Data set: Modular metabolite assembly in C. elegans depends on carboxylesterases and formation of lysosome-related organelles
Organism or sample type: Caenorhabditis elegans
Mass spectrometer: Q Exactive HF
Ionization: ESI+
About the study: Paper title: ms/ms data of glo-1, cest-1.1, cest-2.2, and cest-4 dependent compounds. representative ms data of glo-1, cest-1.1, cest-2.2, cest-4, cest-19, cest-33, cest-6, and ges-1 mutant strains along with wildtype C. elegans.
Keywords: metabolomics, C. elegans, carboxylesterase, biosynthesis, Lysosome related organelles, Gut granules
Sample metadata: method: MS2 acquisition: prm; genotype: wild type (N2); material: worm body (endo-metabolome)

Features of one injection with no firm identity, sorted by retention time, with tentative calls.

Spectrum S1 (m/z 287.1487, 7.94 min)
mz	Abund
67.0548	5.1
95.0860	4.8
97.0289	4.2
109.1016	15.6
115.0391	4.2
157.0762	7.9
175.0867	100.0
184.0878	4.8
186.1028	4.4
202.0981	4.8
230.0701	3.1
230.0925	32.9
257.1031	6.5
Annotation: The ion is C14H23O6+. This scan alone may not settle the call. Some main peaks are unassigned, so the spectrum may be mixed.

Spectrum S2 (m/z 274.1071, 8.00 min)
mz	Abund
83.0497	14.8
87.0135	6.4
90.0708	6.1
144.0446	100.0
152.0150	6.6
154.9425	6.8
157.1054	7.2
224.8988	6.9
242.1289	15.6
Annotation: Tentative composition C15H16NO4+.

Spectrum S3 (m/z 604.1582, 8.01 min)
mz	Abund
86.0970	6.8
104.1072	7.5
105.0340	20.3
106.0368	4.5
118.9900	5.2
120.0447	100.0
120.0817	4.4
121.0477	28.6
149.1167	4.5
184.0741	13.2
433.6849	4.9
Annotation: Small ions: 104.1072 C5H14NO+, 86.0970 C5H12N+.

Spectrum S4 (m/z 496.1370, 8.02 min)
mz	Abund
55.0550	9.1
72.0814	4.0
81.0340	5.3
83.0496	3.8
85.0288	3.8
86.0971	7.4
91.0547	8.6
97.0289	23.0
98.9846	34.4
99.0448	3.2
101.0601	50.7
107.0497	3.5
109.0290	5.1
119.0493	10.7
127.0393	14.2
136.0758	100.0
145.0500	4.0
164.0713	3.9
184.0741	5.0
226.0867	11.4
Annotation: Small ions: 136.0758 C8H10NO+, 101.0601 C5H9O2+, 97.0289 C5H5O2+. Often a marker: 136.0758 (tyrosine immonium); isomers are possible. Formula candidates: C22H27NO10P+ (score 0.71, explains 100%); C27H23NNaO7+ (score 0.11, explains 100%).

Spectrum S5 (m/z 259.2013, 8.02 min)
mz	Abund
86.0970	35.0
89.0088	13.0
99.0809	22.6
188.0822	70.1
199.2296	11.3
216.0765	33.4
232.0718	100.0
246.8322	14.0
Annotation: Tentative composition C13H27N2O3+. This scan alone may not settle the call.

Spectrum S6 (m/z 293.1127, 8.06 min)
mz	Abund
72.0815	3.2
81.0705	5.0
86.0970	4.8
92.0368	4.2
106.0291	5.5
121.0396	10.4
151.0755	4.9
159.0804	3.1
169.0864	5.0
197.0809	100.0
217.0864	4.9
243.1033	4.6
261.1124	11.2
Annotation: Formula candidates: C14H17N2O5+ (score 0.52, explains 86%). If right, neutral C14H16N2O5, [M+H]+. Under C14H17N2O5+: fragments: 197.0809 C10H13O4+, 121.0396 C6H5N2O+.

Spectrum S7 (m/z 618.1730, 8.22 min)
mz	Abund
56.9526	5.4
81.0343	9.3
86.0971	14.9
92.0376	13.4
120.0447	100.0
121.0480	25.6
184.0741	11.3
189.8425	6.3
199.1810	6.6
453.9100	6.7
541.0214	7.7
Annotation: Small ions: 86.0971 C5H12N+, 81.0343 C5H5O+.

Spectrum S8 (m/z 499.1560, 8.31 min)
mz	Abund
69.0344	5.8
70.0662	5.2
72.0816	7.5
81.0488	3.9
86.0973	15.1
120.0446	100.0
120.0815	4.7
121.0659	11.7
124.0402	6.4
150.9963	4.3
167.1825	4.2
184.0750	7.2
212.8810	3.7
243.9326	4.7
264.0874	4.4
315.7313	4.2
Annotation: Small ions: 124.0402 C6H6NO2+, 86.0973 C5H12N+.

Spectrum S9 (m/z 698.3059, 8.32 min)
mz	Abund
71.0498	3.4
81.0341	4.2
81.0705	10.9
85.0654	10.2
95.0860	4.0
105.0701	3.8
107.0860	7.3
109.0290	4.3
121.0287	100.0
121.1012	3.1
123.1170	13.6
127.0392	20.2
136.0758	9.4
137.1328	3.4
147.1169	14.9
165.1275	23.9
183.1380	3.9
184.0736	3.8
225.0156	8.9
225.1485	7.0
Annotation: Small ions: 147.1169 C11H15+, 127.0392 C6H7O3+, 123.1170 C9H15+.

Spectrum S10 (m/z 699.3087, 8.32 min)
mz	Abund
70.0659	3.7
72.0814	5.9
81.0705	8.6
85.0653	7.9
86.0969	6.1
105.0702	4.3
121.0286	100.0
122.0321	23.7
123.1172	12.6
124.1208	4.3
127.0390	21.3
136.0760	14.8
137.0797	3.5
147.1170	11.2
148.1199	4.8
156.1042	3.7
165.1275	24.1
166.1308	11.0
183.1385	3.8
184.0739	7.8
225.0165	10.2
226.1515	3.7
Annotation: Small ions: 165.1275 C11H17O+, 136.0760 C8H10NO+, 127.0390 C6H7O3+.

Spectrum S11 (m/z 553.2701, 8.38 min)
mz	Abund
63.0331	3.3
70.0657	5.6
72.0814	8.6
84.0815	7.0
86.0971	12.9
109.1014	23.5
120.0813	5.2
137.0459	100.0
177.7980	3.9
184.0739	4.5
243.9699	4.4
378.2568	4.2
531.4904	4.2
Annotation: Small ions: 137.0459 C5H5N4O+, 109.1014 C8H13+, 86.0971 C5H12N+.

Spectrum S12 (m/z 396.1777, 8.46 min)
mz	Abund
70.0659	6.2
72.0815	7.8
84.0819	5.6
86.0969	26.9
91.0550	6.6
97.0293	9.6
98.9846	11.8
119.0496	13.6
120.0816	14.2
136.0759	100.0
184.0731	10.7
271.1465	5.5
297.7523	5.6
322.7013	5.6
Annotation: Small ions: 136.0759 C8H10NO+, 120.0816 C8H10N+, 86.0969 C5H12N+. Often a marker: 136.0759 (tyrosine immonium); isomers are possible. Formula candidates: C16H31NO8P+ (score 0.65, explains 86%); C21H27NNaO5+ (score 0.18, explains 86%).

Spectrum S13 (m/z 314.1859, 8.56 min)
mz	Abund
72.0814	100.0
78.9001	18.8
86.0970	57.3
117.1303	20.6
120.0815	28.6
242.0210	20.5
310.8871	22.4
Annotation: Tentative composition C18H24N3O2+.

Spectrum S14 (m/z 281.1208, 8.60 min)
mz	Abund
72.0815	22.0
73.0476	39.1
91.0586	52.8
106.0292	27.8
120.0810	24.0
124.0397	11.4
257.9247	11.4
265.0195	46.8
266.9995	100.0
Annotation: Small ions: 124.0397 C6H6NO2+, 72.0815 C4H10N+.

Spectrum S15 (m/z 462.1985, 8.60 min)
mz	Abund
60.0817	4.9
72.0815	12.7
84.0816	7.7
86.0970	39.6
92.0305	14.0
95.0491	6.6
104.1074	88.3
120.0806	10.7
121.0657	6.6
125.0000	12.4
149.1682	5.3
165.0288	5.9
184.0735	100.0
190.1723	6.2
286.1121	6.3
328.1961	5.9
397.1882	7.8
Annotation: Small ions: 104.1074 C5H14NO+, 86.0970 C5H12N+, 72.0815 C4H10N+. Often a marker: 104.1074 (choline); isomers are possible.

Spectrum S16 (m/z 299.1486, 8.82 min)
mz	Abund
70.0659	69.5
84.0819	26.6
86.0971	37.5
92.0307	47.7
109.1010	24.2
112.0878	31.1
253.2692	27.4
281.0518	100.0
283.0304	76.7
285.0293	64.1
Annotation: Small ions: 109.1010 C8H13+, 86.0971 C5H12N+, 70.0659 C4H8N+. Often a marker: 86.0971 (leucine or isoleucine immonium), 70.0659 (proline immonium); isomers are possible.

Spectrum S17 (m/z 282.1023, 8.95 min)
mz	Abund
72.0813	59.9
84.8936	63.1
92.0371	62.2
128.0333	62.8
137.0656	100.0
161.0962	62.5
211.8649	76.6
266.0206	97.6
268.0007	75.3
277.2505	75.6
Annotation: Tentative composition C11H16N5O2S+. This scan alone may not settle the call. Some main peaks are unassigned, so the spectrum may be mixed.

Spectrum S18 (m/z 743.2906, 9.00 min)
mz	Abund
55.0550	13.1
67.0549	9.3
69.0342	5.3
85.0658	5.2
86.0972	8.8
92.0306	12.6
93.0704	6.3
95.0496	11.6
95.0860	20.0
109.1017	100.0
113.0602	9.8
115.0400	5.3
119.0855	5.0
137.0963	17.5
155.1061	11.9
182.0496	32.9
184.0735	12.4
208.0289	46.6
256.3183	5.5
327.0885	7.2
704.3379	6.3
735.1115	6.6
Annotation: Small ions: 137.0963 C9H13O+, 109.1017 C8H13+, 95.0860 C7H11+.

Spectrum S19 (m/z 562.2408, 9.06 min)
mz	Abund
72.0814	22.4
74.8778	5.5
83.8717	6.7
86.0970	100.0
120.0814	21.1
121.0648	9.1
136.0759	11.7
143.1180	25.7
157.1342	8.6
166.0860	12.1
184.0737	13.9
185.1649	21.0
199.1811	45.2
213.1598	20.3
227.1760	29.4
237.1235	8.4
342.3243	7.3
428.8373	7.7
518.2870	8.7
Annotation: Small ions: 143.1180 C7H15N2O+, 86.0970 C5H12N+, 72.0814 C4H10N+.

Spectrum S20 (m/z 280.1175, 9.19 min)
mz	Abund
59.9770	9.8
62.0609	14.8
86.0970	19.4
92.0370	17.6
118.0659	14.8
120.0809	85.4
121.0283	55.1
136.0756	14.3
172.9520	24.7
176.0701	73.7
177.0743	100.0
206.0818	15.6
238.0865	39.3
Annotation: Losses from the precursor: C6H10O5 to 118.0659. Small ions: 120.0809 C8H10N+, 118.0659 C8H8N+, 86.0970 C5H12N+. Often a marker: 120.0809 (phenylalanine immonium), 86.0970 (leucine or isoleucine immonium); isomers are possible.

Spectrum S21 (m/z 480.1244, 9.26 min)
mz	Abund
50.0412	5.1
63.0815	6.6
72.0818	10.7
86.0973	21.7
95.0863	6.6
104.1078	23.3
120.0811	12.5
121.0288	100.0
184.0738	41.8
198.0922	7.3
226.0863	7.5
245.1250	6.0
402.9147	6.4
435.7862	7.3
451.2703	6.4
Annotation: Small ions: 120.0811 C8H10N+, 104.1078 C5H14NO+, 86.0973 C5H12N+. Often a marker: 104.1078 (choline); isomers are possible. Formula candidates: C20H22N3O11+ (score 0.21, explains 67%).

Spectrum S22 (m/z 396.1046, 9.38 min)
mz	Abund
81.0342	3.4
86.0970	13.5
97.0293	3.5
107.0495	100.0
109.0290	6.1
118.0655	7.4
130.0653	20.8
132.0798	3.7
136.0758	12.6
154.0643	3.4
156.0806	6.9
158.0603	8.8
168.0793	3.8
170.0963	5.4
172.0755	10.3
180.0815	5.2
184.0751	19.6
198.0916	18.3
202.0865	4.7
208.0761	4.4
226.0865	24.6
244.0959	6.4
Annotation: Small ions: 130.0653 C9H8N+, 107.0495 C7H7O+, 86.0970 C5H12N+. Often a marker: 130.0653 (indole methylene); isomers are possible.
